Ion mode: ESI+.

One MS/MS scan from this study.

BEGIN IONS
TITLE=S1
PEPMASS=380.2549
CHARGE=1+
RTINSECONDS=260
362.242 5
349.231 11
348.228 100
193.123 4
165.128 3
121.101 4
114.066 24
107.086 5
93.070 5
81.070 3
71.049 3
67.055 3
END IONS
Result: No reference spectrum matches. Formula candidates: C20H34N3O4+, score 0.56; C18H39NO5P+, score 0.20. The first would be C20H33N3O4 as [M+H]+. Assuming C20H34N3O4+: fragment formulas: 348.228 C19H30N3O3+, 193.123 C12H17O2+, 114.066 C4H8N3O+, 107.086 C8H11+, 93.070 C7H9+. Neutral losses: CH4O to 348.228.
